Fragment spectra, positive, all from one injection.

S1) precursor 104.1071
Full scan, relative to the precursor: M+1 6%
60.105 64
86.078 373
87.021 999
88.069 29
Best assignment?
Tentative composition C5H14NO+. This scan alone may not settle the call. Much of the strong signal is not assigned to this ion. RT = 356 s Energy setting: 35.

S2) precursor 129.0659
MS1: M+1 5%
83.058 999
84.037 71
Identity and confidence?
The ion is C5H9N2O2+. This scan alone may not settle the call. RT = 381 s Energy setting: 35.

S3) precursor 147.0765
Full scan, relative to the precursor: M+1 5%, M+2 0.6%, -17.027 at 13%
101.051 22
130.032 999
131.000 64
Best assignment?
Tentative composition C5H11N2O3+. This scan alone may not settle the call. Much of the strong signal is not assigned to this ion. RT = 350 s Energy setting: 35.

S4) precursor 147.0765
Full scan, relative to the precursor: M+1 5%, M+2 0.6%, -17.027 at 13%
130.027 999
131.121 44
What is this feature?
Tentative composition C5H11N2O3+. Another ion of the same compound would help confirm this. Much of the strong signal is not assigned to this ion. RT = 349 s Energy setting: 35.

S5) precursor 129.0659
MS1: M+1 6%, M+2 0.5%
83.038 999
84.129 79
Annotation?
Tentative composition C5H9N2O2+. This scan alone may not settle the call. RT = 382 s Energy setting: 35.

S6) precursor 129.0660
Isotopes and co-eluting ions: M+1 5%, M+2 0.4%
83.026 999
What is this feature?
Tentative composition C5H9N2O2+. Much of the strong signal is not assigned to this ion. RT = 380 s Energy setting: 35.

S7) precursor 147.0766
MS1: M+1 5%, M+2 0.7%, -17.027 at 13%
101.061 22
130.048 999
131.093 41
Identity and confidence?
The ion is C5H11N2O3+. This scan alone may not settle the call. RT = 348 s Energy setting: 35.

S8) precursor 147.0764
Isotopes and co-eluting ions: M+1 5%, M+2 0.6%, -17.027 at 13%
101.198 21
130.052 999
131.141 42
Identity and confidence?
The ion is C5H11N2O3+. This scan alone may not settle the call. RT = 354 s Energy setting: 35.

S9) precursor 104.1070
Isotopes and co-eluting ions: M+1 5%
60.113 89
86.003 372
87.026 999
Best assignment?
The ion is C5H14NO+. This scan alone may not settle the call. Much of the strong signal is not assigned to this ion. RT = 363 s Energy setting: 35.

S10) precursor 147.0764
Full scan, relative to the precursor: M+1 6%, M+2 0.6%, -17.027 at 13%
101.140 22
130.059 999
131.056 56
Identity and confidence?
Tentative composition C5H11N2O3+. This scan alone may not settle the call. Much of the strong signal is not assigned to this ion. RT = 351 s Energy setting: 35.

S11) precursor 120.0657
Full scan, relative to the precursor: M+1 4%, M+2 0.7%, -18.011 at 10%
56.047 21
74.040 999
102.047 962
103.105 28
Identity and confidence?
Tentative composition C4H10NO3+. This scan alone may not settle the call. Much of the strong signal is not assigned to this ion. RT = 356 s Energy setting: 35.

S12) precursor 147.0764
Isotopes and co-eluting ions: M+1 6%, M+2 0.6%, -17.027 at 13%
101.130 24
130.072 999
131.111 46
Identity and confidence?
Tentative composition C5H11N2O3+. This scan alone may not settle the call. RT = 351 s Energy setting: 35.

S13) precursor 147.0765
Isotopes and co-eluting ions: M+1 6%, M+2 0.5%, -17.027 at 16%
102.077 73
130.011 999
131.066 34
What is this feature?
Tentative composition C5H11N2O3+. This scan alone may not settle the call. Much of the strong signal is not assigned to this ion. RT = 359 s Energy setting: 35.

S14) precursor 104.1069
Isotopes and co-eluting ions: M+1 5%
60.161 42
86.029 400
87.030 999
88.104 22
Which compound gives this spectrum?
Tentative composition C5H14NO+. This scan alone may not settle the call. Much of the strong signal is not assigned to this ion. RT = 357 s Energy setting: 35.

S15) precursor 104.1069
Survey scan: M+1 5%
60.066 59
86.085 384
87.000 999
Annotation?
Tentative composition C5H14NO+. This scan alone may not settle the call. Much of the strong signal is not assigned to this ion. RT = 359 s Energy setting: 35.

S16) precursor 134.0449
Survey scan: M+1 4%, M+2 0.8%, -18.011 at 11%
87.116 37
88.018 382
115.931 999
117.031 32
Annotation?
Tentative composition C4H8NO4+. This scan alone may not settle the call. Much of the strong signal is not assigned to this ion. RT = 348 s Energy setting: 35.

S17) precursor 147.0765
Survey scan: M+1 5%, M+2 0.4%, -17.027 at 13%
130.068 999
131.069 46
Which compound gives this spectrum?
Tentative composition C5H11N2O3+. This scan alone may not settle the call. Much of the strong signal is not assigned to this ion. RT = 352 s Energy setting: 35.

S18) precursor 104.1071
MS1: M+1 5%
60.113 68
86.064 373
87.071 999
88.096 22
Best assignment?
Tentative composition C5H14NO+. This scan alone may not settle the call. Much of the strong signal is not assigned to this ion. RT = 355 s Energy setting: 35.

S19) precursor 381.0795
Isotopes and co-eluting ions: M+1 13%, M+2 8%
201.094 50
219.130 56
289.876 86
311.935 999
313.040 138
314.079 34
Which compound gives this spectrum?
Likely inorganic or metal-containing ion. This scan alone may not settle the call. RT = 382 s Energy setting: 35.

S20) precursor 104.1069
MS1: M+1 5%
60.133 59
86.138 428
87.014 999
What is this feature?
The ion is C5H14NO+. This scan alone may not settle the call. Much of the strong signal is not assigned to this ion. RT = 360 s Energy setting: 35.

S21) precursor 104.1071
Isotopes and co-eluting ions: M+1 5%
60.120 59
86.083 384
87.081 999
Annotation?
Tentative composition C5H14NO+. RT = 367 s Energy setting: 35.
Annotated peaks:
  m/z 87.081 C5H11O+ (loss of NH3)

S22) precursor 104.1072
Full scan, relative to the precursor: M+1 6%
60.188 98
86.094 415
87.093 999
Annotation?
Tentative composition C5H14NO+. This scan alone may not settle the call. Much of the strong signal is not assigned to this ion. RT = 353 s Energy setting: 35.

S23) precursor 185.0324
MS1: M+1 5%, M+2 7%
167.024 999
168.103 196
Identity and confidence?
Tentative composition C5H10KN2O3+. Another ion of the same compound would help confirm this. RT = 352 s Energy setting: 35.

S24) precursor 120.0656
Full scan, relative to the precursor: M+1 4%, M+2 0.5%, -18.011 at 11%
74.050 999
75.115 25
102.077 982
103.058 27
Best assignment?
Tentative composition C4H10NO3+. Much of the strong signal is not assigned to this ion. RT = 358 s Energy setting: 35.

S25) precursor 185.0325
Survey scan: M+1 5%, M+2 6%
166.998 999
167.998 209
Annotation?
Tentative composition C5H10KN2O3+. Another ion of the same compound would help confirm this. RT = 353 s Energy setting: 35.

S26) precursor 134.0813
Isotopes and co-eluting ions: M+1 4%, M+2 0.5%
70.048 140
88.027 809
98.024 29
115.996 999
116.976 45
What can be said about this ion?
Tentative composition C5H12NO3+. Much of the strong signal is not assigned to this ion. RT = 359 s Energy setting: 35.

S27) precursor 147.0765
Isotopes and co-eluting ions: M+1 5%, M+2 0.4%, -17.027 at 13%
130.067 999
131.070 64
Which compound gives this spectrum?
Tentative composition C5H11N2O3+. This scan alone may not settle the call. Much of the strong signal is not assigned to this ion. RT = 353 s Energy setting: 35.

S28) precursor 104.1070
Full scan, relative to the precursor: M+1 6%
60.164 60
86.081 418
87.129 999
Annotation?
Tentative composition C5H14NO+. This scan alone may not settle the call. Much of the strong signal is not assigned to this ion. RT = 362 s Energy setting: 35.

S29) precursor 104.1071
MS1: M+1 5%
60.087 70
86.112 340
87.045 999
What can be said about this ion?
The ion is C5H14NO+. This scan alone may not settle the call. Much of the strong signal is not assigned to this ion. RT = 369 s Energy setting: 35.

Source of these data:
Listed for the study as a whole: Jatropha curcas, blank sample
Mass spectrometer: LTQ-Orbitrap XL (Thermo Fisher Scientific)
Sample: organism: Jatropha curcas; dev stage: stage 2; tissue: fruit; isolate: KDRI2022_SE15_JC0002
Data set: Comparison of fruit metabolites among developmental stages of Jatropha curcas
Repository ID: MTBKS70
